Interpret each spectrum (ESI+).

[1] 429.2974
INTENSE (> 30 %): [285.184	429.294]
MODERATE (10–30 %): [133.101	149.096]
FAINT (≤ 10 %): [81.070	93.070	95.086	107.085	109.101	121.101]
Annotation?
Fragments with one fitting formula: 149.096 C10H13O+, 133.101 C10H13+, 107.085 C8H11+. Tentative formulas, best first: C27H41O4+ (score 0.16, explains 78%). Retention time: 6.8 min.

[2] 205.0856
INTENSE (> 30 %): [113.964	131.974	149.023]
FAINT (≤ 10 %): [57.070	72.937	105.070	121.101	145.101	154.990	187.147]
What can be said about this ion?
Precursor loses C4H8 to 149.023. Ion formula C12H13O3+; adduct and structure open. Much of the strong signal is not assigned to this ion. Retention time: 6.8 min.

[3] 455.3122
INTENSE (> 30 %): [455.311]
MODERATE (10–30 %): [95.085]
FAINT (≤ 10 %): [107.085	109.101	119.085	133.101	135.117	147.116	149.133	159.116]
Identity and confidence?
C27H44NaO4+; most likely C27H44O4 as [M+Na]+. No structure assigned. (p = 0.82). Retention time: 6.8 min.
Candidates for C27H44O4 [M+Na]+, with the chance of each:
  Calcitetrol, C=C1C(=CC=C2CCCC3(C)C2CCC3C(C)CCC(O)C(C)(C)O)CC(O)CC1O 11%
  1-alpha-25,26-dihydroxy-vitamin D3, C=C1C(=CC=C2CCCC3(C)C2CCC3C(C)CCCC(C)(O)CO)CC(O)CC1O 4%
  C=C1CCC(O)CC1=CC=C1CCCC2(C)C1CCC2C(C)CCC(O)C(C)(O)CO 3%
  1alpha,23S,25-trihydroxycholecalciferol, C=C1C(=CC=C2CCCC3(C)C2CCC3C(C)CC(O)CC(C)(C)O)CC(O)CC1O 3%
  not listed 79%

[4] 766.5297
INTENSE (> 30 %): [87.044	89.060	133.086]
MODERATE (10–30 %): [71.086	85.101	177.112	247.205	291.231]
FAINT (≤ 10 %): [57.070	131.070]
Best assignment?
Tentatively CCCCCCCCCc1ccc(OCCOCCOCCOCCOCCOCCOCCOCCOCCOCCOCCOCCO)cc1 or a related isomer (C39H72O13, [M+NH4]+). (p = 0.53). Retention time: 6.8 min.
Candidates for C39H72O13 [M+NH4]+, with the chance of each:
  CCCCCCCCCc1ccc(OCCOCCOCCOCCOCCOCCOCCOCCOCCOCCOCCOCCO)cc1 34%
  CCCCCCC(C)(C)c1ccc(OCCOCCOCCOCCOCCOCCOCCOCCOCCOCCOCCOCCO)cc1 10%
  CCC(C)CCC(CC)c1ccc(OCCOCCOCCOCCOCCOCCOCCOCCOCCOCCOCCOCCO)cc1 6%
  CCCCC(CCCC)c1ccc(OCCOCCOCCOCCOCCOCCOCCOCCOCCOCCOCCOCCO)cc1 3%
  not listed 47%

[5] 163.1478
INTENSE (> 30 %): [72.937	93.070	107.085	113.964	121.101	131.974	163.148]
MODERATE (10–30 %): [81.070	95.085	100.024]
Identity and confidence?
Precursor loses C3H6 to 121.101, C4H8 to 107.085, C5H8 to 95.085. Ion formula C12H19+; adduct and structure open. (p = 0.99). Retention time: 6.5 min.

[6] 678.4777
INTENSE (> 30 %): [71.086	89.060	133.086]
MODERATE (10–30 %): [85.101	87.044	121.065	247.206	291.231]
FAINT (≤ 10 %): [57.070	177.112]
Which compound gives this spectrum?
Tentatively CC(C)CCCCCCc1ccc(OCCOCCOCCOCCOCCOCCOCCOCCOCCOCCO)cc1 or a related isomer (C35H64O11, [M+NH4]+). Class: Phenol ethers. (p = 0.52). Retention time: 6.8 min.
Candidates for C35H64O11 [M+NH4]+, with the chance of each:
  CCCCCCCCCc1ccc(OCCOCCOCCOCCOCCOCCOCCOCCOCCOCCO)cc1 29%
  CCCCCCC(C)(C)c1ccc(OCCOCCOCCOCCOCCOCCOCCOCCOCCOCCO)cc1 14%
  CC(C)C(C)CC(C)(C)c1ccc(OCCOCCOCCOCCOCCOCCOCCOCCOCCOCCO)cc1 6%
  CC(C)CCCCCCc1ccc(OCCOCCOCCOCCOCCOCCOCCOCCOCCOCCO)cc1 3%
  not listed 48%

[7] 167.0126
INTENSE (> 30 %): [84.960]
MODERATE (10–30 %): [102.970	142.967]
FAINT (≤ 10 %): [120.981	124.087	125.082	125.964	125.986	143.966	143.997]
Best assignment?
Reads as inorganic or metal-containing ion. (p = 0.80). Retention time: 6.7 min.

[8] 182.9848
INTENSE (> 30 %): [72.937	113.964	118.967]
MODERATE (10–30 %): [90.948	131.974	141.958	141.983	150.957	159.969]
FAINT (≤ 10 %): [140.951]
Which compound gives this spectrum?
Reads as inorganic or metal-containing ion. (p = 0.80). Retention time: 6.8 min.

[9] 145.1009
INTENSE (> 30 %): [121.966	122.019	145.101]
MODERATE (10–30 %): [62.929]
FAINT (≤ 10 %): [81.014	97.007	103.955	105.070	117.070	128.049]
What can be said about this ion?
Best ion formula, uncertain: C11H13+. Possibly formed in the source. Much of the strong signal is not assigned to this ion. Retention time: 6.6 min.

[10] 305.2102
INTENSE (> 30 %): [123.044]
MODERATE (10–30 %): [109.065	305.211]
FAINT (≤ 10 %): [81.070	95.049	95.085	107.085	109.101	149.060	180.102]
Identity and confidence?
Best ion formula, uncertain: C19H29O3+. (p = 0.79). Retention time: 6.6 min.

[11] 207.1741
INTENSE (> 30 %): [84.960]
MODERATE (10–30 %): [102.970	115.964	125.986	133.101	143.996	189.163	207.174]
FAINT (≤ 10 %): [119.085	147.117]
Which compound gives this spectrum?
Precursor loses H2O to 189.163. Ion formula C14H23O+; adduct and structure open. Much of the strong signal is not assigned to this ion. Retention time: 6.6 min.

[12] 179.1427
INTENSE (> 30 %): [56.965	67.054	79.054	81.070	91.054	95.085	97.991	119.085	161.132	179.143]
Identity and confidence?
Precursor loses H2O to 161.132. Ion formula C12H19O+; adduct and structure open. (p = 0.99). Retention time: 6.5 min.

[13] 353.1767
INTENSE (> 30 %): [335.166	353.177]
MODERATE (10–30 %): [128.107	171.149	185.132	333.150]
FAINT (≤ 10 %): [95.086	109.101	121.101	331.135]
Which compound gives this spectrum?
Precursor loses H2O to 335.166. Ion formula C20H22FN4O+; adduct and structure open. This scan alone may not settle the call. (p = 0.91). Retention time: 6.5 min.

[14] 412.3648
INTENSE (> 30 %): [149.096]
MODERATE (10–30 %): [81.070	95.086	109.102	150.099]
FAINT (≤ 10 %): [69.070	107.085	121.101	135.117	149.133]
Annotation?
Best ion formula, uncertain: C29H47O+. What was isolated is the M+1 isotope of that ion. (p = 0.83). Retention time: 6.7 min.

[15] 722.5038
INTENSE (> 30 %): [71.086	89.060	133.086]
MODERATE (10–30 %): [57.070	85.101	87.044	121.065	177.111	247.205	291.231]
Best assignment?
Tentatively CCCCCCCCCc1ccc(OCCOCCOCCOCCOCCOCCOCCOCCOCCOCCOCCO)cc1 or a related isomer (C37H68O12, [M+NH4]+). (p = 0.53). Retention time: 6.8 min.
Candidates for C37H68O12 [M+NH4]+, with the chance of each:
  CCCCCCCCCc1ccc(OCCOCCOCCOCCOCCOCCOCCOCCOCCOCCOCCO)cc1 37%
  CCCCCCC(C)(C)c1ccc(OCCOCCOCCOCCOCCOCCOCCOCCOCCOCCOCCO)cc1 11%
  CCC(C)CCC(CC)c1ccc(OCCOCCOCCOCCOCCOCCOCCOCCOCCOCCOCCO)cc1 6%
  not listed 46%

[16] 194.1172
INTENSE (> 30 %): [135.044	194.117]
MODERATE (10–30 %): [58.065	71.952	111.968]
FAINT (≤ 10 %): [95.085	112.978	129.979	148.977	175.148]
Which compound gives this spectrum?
Precursor loses C3H9N to 135.044. C11H16NO2+; most likely C11H16NO2 as [M]+. No structure assigned. (p = 0.79). Retention time: 6.6 min.
Candidates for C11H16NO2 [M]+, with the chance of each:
  (4-carboxyphenyl)methyl-trimethylazanium, C[N+](C)(C)Cc1ccc(C(=O)O)cc1 48%
  (3-carboxyphenyl)methyl-trimethylazanium, C[N+](C)(C)Cc1cccc(C(=O)O)c1 3%
  not listed 49%

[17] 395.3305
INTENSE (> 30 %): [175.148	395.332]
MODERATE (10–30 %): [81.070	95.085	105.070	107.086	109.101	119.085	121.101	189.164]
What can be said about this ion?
Best ion formula, uncertain: C28H43O+. (p = 0.85). Retention time: 6.6 min.
Candidates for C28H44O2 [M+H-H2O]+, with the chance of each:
  CCCCCCC(CC=C(C)C=CC=C(C)C=CC1=C(C)CCCC1(C)C)C(=O)O 5%
  CC1CCC2(C=O)CCC3(C)C(=CCC4C5(C)CCC(O)C(C)C5CCC43C)C2C1 4%
  C#CC(C)(O)CCC(C)C1CCC2C3CC=C4CC(C)(O)CCC4(C)C3CCC12C 3%
  not listed 88%

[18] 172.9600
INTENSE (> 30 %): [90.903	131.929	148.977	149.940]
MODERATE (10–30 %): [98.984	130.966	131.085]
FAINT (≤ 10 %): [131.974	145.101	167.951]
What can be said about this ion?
Reads as inorganic or metal-containing ion. (p = 0.80). Retention time: 6.8 min.

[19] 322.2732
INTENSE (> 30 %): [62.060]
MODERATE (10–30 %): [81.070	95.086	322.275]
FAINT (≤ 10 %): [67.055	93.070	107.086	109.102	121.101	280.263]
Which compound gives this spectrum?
A weak lead: NAE 18:3, C20H35NO2, [M+H]+. (p = 0.95). Retention time: 6.6 min.

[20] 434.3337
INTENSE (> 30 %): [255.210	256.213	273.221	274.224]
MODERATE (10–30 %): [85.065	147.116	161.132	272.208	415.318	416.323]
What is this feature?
Precursor loses H2O to 416.323. C27H45O4+; most likely C27H44O4 as [M+H]+. No structure assigned. What was isolated is the M+1 isotope of that ion. (p = 0.80). Retention time: 6.5 min.

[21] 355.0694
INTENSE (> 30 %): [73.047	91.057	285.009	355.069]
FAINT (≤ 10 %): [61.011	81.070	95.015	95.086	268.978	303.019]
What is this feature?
Reads as siloxane background ion. (p = 0.95). Retention time: 6.8 min.

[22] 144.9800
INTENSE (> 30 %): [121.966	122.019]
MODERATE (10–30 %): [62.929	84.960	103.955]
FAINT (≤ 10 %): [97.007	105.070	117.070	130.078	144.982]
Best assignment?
Reads as inorganic or metal-containing ion. (p = 0.80). Retention time: 6.6 min.

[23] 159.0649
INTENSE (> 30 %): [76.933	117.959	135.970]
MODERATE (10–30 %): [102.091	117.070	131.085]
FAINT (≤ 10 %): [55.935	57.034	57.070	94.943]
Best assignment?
Reads as inorganic or metal-containing ion. This scan alone may not settle the call. (p = 0.78). Retention time: 6.6 min.

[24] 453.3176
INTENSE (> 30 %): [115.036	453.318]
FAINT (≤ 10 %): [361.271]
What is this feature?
C24H46NaO6+; most likely C24H46O6 as [M+Na]+. No structure assigned. (p = 0.99). Retention time: 6.6 min.

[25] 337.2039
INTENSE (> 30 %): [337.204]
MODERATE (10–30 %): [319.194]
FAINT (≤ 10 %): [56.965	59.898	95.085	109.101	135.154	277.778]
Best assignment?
Precursor loses H2O to 319.194. Fragments with one fitting formula: 95.085 C7H11+. Tentative formulas, best first: C19H30ClN2O+ (score 0.24, explains 61%). Retention time: 6.5 min.

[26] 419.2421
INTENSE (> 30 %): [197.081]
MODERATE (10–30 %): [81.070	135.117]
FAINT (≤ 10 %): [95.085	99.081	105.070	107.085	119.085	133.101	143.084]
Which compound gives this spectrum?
C24H35O6+; most likely C24H34O6 as [M+H]+. No structure assigned. (p = 0.76). Retention time: 6.7 min.

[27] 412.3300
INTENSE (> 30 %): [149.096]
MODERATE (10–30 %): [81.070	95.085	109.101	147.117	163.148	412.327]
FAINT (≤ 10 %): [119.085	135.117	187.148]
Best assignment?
Fragments with one fitting formula: 149.096 C10H13O+, 109.101 C8H13+, 95.085 C7H11+. Retention time: 6.7 min.

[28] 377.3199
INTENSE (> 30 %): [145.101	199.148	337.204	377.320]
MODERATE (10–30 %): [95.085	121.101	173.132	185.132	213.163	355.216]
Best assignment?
Best ion formula, uncertain: C28H41+. This scan alone may not settle the call. (p = 0.70). Retention time: 6.5 min.

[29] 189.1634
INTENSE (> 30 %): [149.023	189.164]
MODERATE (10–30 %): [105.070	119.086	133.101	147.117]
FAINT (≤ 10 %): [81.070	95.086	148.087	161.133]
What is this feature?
Precursor loses C3H6 to 147.117, C4H8 to 133.101. Best ion formula, uncertain: C14H21+. Retention time: 6.7 min.

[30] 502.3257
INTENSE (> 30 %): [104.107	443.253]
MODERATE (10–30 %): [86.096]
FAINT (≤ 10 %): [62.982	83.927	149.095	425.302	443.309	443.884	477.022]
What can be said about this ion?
Precursor loses C3H9N to 443.253. C24H50NNaO6P+; most likely C24H50NO6P as [M+Na]+. No structure assigned. Class: Glycerophospholipids. (p = 0.98). Retention time: 6.5 min.

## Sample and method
Species: Mus musculus
MS platform: Q Exactive
Treatment: BBS (control)
Method: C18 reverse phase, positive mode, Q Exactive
Time: surgery
Sleep: ad libitum
Material: stool
Extract: methanol-water (1:1)
Latitude and longitude as deposited: 42.06 N, 87.67 W
Strain: C57BL/6N
Dataset: ONR Primary - Stool
